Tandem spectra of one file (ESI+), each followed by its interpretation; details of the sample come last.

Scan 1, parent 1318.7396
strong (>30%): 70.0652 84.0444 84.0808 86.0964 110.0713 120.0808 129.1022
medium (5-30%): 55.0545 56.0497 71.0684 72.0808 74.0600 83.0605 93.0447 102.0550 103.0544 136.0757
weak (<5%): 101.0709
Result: Fragments with one fitting formula: 136.0757 C8H10NO+, 129.1022 C6H13N2O+, 120.0808 C8H10N+, 110.0713 C5H8N3+, 103.0544 C8H7+, 102.0550 C4H8NO2+, 93.0447 C5H5N2+, 86.0964 C5H12N+, 84.0808 C5H10N+, 84.0444 C4H6NO+, 83.0605 C4H7N2+, 74.0600 C3H8NO+, 72.0808 C4H10N+, 70.0652 C4H8N+, 56.0497 C3H6N+, 55.0545 C4H7+. Often a marker: 136.0757 (tyrosine immonium), 120.0808 (phenylalanine immonium), 110.0713 (histidine immonium); isomers are possible. Retention 327 s.

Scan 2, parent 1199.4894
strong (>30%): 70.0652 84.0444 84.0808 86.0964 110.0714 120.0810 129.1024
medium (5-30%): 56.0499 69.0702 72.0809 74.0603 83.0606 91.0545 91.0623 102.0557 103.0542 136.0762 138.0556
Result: Fragments with one fitting formula: 136.0762 C8H10NO+, 129.1024 C6H13N2O+, 120.0810 C8H10N+, 110.0714 C5H8N3+, 103.0542 C8H7+, 91.0545 C7H7+, 86.0964 C5H12N+, 84.0808 C5H10N+, 84.0444 C4H6NO+, 83.0606 C4H7N2+, 74.0603 C3H8NO+, 72.0809 C4H10N+, 70.0652 C4H8N+, 69.0702 C5H9+, 56.0499 C3H6N+. Often a marker: 136.0762 (tyrosine immonium), 120.0810 (phenylalanine immonium), 110.0714 (histidine immonium); isomers are possible. Retention 328 s.

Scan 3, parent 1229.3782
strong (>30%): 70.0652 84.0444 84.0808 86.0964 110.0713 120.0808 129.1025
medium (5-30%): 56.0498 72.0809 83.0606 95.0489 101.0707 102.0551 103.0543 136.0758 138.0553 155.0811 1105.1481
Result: Fragments with one fitting formula: 155.0811 C7H11N2O2+, 138.0553 C7H8NO2+, 136.0758 C8H10NO+, 129.1025 C6H13N2O+, 120.0808 C8H10N+, 110.0713 C5H8N3+, 103.0543 C8H7+, 102.0551 C4H8NO2+, 101.0707 C4H9N2O+, 95.0489 C6H7O+, 86.0964 C5H12N+, 84.0808 C5H10N+, 84.0444 C4H6NO+, 83.0606 C4H7N2+, 72.0809 C4H10N+, 70.0652 C4H8N+, 56.0498 C3H6N+. Often a marker: 120.0808 (phenylalanine immonium), 110.0713 (histidine immonium), 86.0964 (leucine or isoleucine immonium); isomers are possible. Retention 328 s.

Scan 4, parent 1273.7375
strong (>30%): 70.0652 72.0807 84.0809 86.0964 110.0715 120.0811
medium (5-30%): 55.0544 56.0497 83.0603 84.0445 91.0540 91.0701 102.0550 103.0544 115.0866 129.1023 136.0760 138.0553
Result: Fragments with one fitting formula: 138.0553 C7H8NO2+, 136.0760 C8H10NO+, 129.1023 C6H13N2O+, 120.0811 C8H10N+, 115.0866 C5H11N2O+, 110.0715 C5H8N3+, 103.0544 C8H7+, 102.0550 C4H8NO2+, 91.0540 C7H7+, 86.0964 C5H12N+, 84.0809 C5H10N+, 84.0445 C4H6NO+, 83.0603 C4H7N2+, 72.0807 C4H10N+, 70.0652 C4H8N+, 56.0497 C3H6N+, 55.0544 C4H7+. Often a marker: 136.0760 (tyrosine immonium), 120.0811 (phenylalanine immonium), 110.0715 (histidine immonium); isomers are possible. Retention 328 s.

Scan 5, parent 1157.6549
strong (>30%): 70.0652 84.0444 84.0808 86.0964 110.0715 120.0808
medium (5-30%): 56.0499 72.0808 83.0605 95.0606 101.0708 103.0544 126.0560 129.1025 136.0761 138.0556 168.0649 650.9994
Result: Fragments with one fitting formula: 136.0761 C8H10NO+, 129.1025 C6H13N2O+, 120.0808 C8H10N+, 110.0715 C5H8N3+, 103.0544 C8H7+, 101.0708 C4H9N2O+, 95.0606 C5H7N2+, 86.0964 C5H12N+, 84.0808 C5H10N+, 84.0444 C4H6NO+, 83.0605 C4H7N2+, 72.0808 C4H10N+, 70.0652 C4H8N+, 56.0499 C3H6N+. Often a marker: 120.0808 (phenylalanine immonium), 110.0715 (histidine immonium), 86.0964 (leucine or isoleucine immonium); isomers are possible. Retention 330 s.

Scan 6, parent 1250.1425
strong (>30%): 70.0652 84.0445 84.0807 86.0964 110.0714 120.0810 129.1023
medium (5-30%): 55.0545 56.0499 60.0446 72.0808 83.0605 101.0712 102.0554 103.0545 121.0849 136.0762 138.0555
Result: Fragments with one fitting formula: 138.0555 C7H8NO2+, 136.0762 C8H10NO+, 129.1023 C6H13N2O+, 120.0810 C8H10N+, 110.0714 C5H8N3+, 103.0545 C8H7+, 102.0554 C4H8NO2+, 101.0712 C4H9N2O+, 86.0964 C5H12N+, 84.0807 C5H10N+, 84.0445 C4H6NO+, 83.0605 C4H7N2+, 72.0808 C4H10N+, 70.0652 C4H8N+, 60.0446 C2H6NO+, 56.0499 C3H6N+, 55.0545 C4H7+. Often a marker: 120.0810 (phenylalanine immonium), 110.0714 (histidine immonium), 86.0964 (leucine or isoleucine immonium); isomers are possible. Retention 330 s.

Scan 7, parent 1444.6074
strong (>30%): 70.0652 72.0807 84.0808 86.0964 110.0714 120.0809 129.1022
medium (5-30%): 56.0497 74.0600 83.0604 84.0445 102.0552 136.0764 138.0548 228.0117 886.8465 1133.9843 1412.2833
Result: Fragments with one fitting formula: 138.0548 C7H8NO2+, 129.1022 C6H13N2O+, 120.0809 C8H10N+, 110.0714 C5H8N3+, 102.0552 C4H8NO2+, 86.0964 C5H12N+, 84.0808 C5H10N+, 84.0445 C4H6NO+, 83.0604 C4H7N2+, 74.0600 C3H8NO+, 72.0807 C4H10N+, 70.0652 C4H8N+, 56.0497 C3H6N+. Often a marker: 120.0809 (phenylalanine immonium), 110.0714 (histidine immonium), 86.0964 (leucine or isoleucine immonium); isomers are possible. Retention 331 s.

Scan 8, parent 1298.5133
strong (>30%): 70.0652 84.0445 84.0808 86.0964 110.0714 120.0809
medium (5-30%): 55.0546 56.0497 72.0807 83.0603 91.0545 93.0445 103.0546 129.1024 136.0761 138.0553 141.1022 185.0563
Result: Fragments with one fitting formula: 141.1022 C7H13N2O+, 138.0553 C7H8NO2+, 136.0761 C8H10NO+, 129.1024 C6H13N2O+, 120.0809 C8H10N+, 110.0714 C5H8N3+, 103.0546 C8H7+, 93.0445 C5H5N2+, 91.0545 C7H7+, 86.0964 C5H12N+, 84.0808 C5H10N+, 84.0445 C4H6NO+, 83.0603 C4H7N2+, 72.0807 C4H10N+, 70.0652 C4H8N+, 56.0497 C3H6N+, 55.0546 C4H7+. Often a marker: 120.0809 (phenylalanine immonium), 110.0714 (histidine immonium), 86.0964 (leucine or isoleucine immonium); isomers are possible. Retention 332 s.

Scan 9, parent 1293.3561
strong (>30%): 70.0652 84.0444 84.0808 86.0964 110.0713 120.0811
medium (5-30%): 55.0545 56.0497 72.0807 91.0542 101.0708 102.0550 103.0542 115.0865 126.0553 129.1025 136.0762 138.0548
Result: Fragments with one fitting formula: 138.0548 C7H8NO2+, 136.0762 C8H10NO+, 129.1025 C6H13N2O+, 126.0553 C6H8NO2+, 120.0811 C8H10N+, 115.0865 C5H11N2O+, 110.0713 C5H8N3+, 103.0542 C8H7+, 102.0550 C4H8NO2+, 101.0708 C4H9N2O+, 91.0542 C7H7+, 86.0964 C5H12N+, 84.0808 C5H10N+, 84.0444 C4H6NO+, 72.0807 C4H10N+, 70.0652 C4H8N+, 56.0497 C3H6N+, 55.0545 C4H7+. Often a marker: 136.0762 (tyrosine immonium), 120.0811 (phenylalanine immonium), 110.0713 (histidine immonium); isomers are possible. Retention 333 s.

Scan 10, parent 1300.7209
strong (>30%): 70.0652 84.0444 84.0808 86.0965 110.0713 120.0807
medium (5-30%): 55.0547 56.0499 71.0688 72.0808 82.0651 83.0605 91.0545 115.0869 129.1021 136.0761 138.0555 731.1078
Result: Fragments with one fitting formula: 136.0761 C8H10NO+, 129.1021 C6H13N2O+, 120.0807 C8H10N+, 115.0869 C5H11N2O+, 110.0713 C5H8N3+, 91.0545 C7H7+, 86.0965 C5H12N+, 84.0808 C5H10N+, 84.0444 C4H6NO+, 83.0605 C4H7N2+, 82.0651 C5H8N+, 72.0808 C4H10N+, 70.0652 C4H8N+, 56.0499 C3H6N+, 55.0547 C4H7+. Often a marker: 120.0807 (phenylalanine immonium), 110.0713 (histidine immonium), 86.0965 (leucine or isoleucine immonium); isomers are possible. Retention 333 s.

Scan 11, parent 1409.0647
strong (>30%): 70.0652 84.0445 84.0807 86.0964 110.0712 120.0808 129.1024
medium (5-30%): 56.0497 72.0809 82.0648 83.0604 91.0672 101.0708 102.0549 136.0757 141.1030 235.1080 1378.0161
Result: Fragments with one fitting formula: 136.0757 C8H10NO+, 129.1024 C6H13N2O+, 120.0808 C8H10N+, 110.0712 C5H8N3+, 102.0549 C4H8NO2+, 101.0708 C4H9N2O+, 86.0964 C5H12N+, 84.0807 C5H10N+, 84.0445 C4H6NO+, 83.0604 C4H7N2+, 82.0648 C5H8N+, 72.0809 C4H10N+, 70.0652 C4H8N+, 56.0497 C3H6N+. Often a marker: 120.0808 (phenylalanine immonium), 110.0712 (histidine immonium), 86.0964 (leucine or isoleucine immonium); isomers are possible. Retention 333 s.

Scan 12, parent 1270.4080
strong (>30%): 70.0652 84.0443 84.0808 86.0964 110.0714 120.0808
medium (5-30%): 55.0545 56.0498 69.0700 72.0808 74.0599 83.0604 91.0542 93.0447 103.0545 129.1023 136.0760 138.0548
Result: Fragments with one fitting formula: 138.0548 C7H8NO2+, 136.0760 C8H10NO+, 129.1023 C6H13N2O+, 120.0808 C8H10N+, 110.0714 C5H8N3+, 103.0545 C8H7+, 93.0447 C5H5N2+, 91.0542 C7H7+, 86.0964 C5H12N+, 84.0808 C5H10N+, 84.0443 C4H6NO+, 83.0604 C4H7N2+, 74.0599 C3H8NO+, 72.0808 C4H10N+, 70.0652 C4H8N+, 69.0700 C5H9+, 56.0498 C3H6N+, 55.0545 C4H7+. Often a marker: 136.0760 (tyrosine immonium), 120.0808 (phenylalanine immonium), 110.0714 (histidine immonium); isomers are possible. Retention 334 s.

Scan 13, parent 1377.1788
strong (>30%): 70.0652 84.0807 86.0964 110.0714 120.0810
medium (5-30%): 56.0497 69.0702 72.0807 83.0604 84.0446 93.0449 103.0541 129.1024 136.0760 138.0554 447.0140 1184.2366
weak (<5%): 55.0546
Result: Fragments with one fitting formula: 138.0554 C7H8NO2+, 136.0760 C8H10NO+, 129.1024 C6H13N2O+, 120.0810 C8H10N+, 110.0714 C5H8N3+, 103.0541 C8H7+, 93.0449 C5H5N2+, 86.0964 C5H12N+, 84.0807 C5H10N+, 84.0446 C4H6NO+, 83.0604 C4H7N2+, 72.0807 C4H10N+, 70.0652 C4H8N+, 69.0702 C5H9+, 56.0497 C3H6N+. Often a marker: 136.0760 (tyrosine immonium), 120.0810 (phenylalanine immonium), 110.0714 (histidine immonium); isomers are possible. Retention 336 s.

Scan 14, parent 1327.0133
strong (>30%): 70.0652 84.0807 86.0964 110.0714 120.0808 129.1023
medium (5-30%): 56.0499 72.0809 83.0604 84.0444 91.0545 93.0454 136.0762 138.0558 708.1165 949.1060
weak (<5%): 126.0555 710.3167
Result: Fragments with one fitting formula: 136.0762 C8H10NO+, 129.1023 C6H13N2O+, 120.0808 C8H10N+, 110.0714 C5H8N3+, 91.0545 C7H7+, 86.0964 C5H12N+, 84.0807 C5H10N+, 84.0444 C4H6NO+, 83.0604 C4H7N2+, 72.0809 C4H10N+, 70.0652 C4H8N+, 56.0499 C3H6N+. Often a marker: 120.0808 (phenylalanine immonium), 110.0714 (histidine immonium), 86.0964 (leucine or isoleucine immonium); isomers are possible. Retention 336 s.

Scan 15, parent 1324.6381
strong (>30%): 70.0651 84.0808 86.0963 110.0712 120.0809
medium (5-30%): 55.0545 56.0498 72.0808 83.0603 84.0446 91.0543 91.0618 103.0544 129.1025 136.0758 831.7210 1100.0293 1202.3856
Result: Fragments with one fitting formula: 136.0758 C8H10NO+, 129.1025 C6H13N2O+, 120.0809 C8H10N+, 110.0712 C5H8N3+, 103.0544 C8H7+, 91.0543 C7H7+, 86.0963 C5H12N+, 84.0808 C5H10N+, 84.0446 C4H6NO+, 83.0603 C4H7N2+, 72.0808 C4H10N+, 70.0651 C4H8N+, 56.0498 C3H6N+, 55.0545 C4H7+. Often a marker: 136.0758 (tyrosine immonium), 120.0809 (phenylalanine immonium), 110.0712 (histidine immonium); isomers are possible. Retention 337 s.

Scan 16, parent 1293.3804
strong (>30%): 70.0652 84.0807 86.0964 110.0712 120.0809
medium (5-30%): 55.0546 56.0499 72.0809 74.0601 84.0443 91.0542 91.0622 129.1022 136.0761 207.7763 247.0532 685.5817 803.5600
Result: Fragments with one fitting formula: 136.0761 C8H10NO+, 129.1022 C6H13N2O+, 120.0809 C8H10N+, 110.0712 C5H8N3+, 91.0542 C7H7+, 86.0964 C5H12N+, 84.0807 C5H10N+, 84.0443 C4H6NO+, 74.0601 C3H8NO+, 72.0809 C4H10N+, 70.0652 C4H8N+, 56.0499 C3H6N+, 55.0546 C4H7+. Often a marker: 136.0761 (tyrosine immonium), 120.0809 (phenylalanine immonium), 110.0712 (histidine immonium); isomers are possible. Retention 339 s.

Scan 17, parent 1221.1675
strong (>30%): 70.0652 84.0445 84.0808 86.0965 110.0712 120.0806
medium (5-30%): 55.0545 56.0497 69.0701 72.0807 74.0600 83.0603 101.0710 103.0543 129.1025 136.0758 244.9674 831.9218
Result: Fragments with one fitting formula: 136.0758 C8H10NO+, 129.1025 C6H13N2O+, 120.0806 C8H10N+, 110.0712 C5H8N3+, 103.0543 C8H7+, 101.0710 C4H9N2O+, 86.0965 C5H12N+, 84.0808 C5H10N+, 84.0445 C4H6NO+, 83.0603 C4H7N2+, 74.0600 C3H8NO+, 72.0807 C4H10N+, 70.0652 C4H8N+, 69.0701 C5H9+, 56.0497 C3H6N+, 55.0545 C4H7+. Often a marker: 120.0806 (phenylalanine immonium), 110.0712 (histidine immonium), 86.0965 (leucine or isoleucine immonium); isomers are possible. Retention 345 s.

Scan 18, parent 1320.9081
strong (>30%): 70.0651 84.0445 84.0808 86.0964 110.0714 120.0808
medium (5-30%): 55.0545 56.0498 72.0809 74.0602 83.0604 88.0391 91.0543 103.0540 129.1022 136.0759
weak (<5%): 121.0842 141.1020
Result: Fragments with one fitting formula: 136.0759 C8H10NO+, 129.1022 C6H13N2O+, 120.0808 C8H10N+, 110.0714 C5H8N3+, 103.0540 C8H7+, 91.0543 C7H7+, 88.0391 C3H6NO2+, 86.0964 C5H12N+, 84.0808 C5H10N+, 84.0445 C4H6NO+, 83.0604 C4H7N2+, 74.0602 C3H8NO+, 72.0809 C4H10N+, 70.0651 C4H8N+, 56.0498 C3H6N+, 55.0545 C4H7+. Often a marker: 136.0759 (tyrosine immonium), 120.0808 (phenylalanine immonium), 110.0714 (histidine immonium); isomers are possible. Retention 346 s.

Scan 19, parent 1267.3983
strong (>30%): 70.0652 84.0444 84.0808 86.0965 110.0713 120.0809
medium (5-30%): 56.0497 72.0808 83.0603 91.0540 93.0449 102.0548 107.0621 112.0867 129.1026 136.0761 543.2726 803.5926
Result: Fragments with one fitting formula: 136.0761 C8H10NO+, 129.1026 C6H13N2O+, 120.0809 C8H10N+, 112.0867 C5H10N3+, 110.0713 C5H8N3+, 102.0548 C4H8NO2+, 93.0449 C5H5N2+, 91.0540 C7H7+, 86.0965 C5H12N+, 84.0808 C5H10N+, 84.0444 C4H6NO+, 83.0603 C4H7N2+, 72.0808 C4H10N+, 70.0652 C4H8N+, 56.0497 C3H6N+. Often a marker: 120.0809 (phenylalanine immonium), 110.0713 (histidine immonium), 86.0965 (leucine or isoleucine immonium); isomers are possible. Retention 364 s.

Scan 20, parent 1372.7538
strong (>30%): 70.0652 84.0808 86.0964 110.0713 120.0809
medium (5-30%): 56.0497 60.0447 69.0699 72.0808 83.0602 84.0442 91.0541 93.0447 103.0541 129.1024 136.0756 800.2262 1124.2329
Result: Fragments with one fitting formula: 136.0756 C8H10NO+, 129.1024 C6H13N2O+, 120.0809 C8H10N+, 110.0713 C5H8N3+, 103.0541 C8H7+, 93.0447 C5H5N2+, 91.0541 C7H7+, 86.0964 C5H12N+, 84.0808 C5H10N+, 84.0442 C4H6NO+, 83.0602 C4H7N2+, 72.0808 C4H10N+, 70.0652 C4H8N+, 69.0699 C5H9+, 60.0447 C2H6NO+, 56.0497 C3H6N+. Often a marker: 136.0756 (tyrosine immonium), 120.0809 (phenylalanine immonium), 110.0713 (histidine immonium); isomers are possible. Retention 386 s.

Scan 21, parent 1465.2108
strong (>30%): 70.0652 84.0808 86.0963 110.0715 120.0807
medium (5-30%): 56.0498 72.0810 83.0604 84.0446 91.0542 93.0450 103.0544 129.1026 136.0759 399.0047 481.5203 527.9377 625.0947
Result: Fragments with one fitting formula: 136.0759 C8H10NO+, 129.1026 C6H13N2O+, 120.0807 C8H10N+, 110.0715 C5H8N3+, 103.0544 C8H7+, 93.0450 C5H5N2+, 91.0542 C7H7+, 86.0963 C5H12N+, 84.0808 C5H10N+, 84.0446 C4H6NO+, 83.0604 C4H7N2+, 72.0810 C4H10N+, 70.0652 C4H8N+, 56.0498 C3H6N+. Often a marker: 120.0807 (phenylalanine immonium), 110.0715 (histidine immonium), 86.0963 (leucine or isoleucine immonium); isomers are possible. Retention 390 s.

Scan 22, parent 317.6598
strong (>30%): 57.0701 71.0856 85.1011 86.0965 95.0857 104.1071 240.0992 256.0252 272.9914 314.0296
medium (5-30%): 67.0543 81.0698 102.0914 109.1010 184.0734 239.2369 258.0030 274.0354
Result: Fragments with one fitting formula: 109.1010 C8H13+, 104.1071 C5H14NO+, 102.0914 C5H12NO+, 95.0857 C7H11+, 86.0965 C5H12N+, 85.1011 C6H13+, 81.0698 C6H9+, 71.0856 C5H11+, 67.0543 C5H7+, 57.0701 C4H9+. Often a marker: 104.1071 (choline); isomers are possible. Retention 455 s.

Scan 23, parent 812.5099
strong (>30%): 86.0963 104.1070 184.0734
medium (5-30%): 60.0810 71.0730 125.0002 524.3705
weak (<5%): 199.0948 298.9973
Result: Fragments with one fitting formula: 104.1070 C5H14NO+, 86.0963 C5H12N+, 60.0810 C3H10N+. Often a marker: 104.1070 (choline); isomers are possible. Retention 494 s.

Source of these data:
Source: Mus musculus
Instrument: Q Exactive
Study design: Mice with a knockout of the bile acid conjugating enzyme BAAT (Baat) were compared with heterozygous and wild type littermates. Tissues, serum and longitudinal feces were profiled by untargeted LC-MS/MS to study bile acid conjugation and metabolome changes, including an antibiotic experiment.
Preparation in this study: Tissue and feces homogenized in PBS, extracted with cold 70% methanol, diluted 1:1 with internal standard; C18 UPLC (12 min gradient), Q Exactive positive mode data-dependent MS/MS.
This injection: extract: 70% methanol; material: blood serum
Dataset: BAAT knockout mouse metabolome
MassIVE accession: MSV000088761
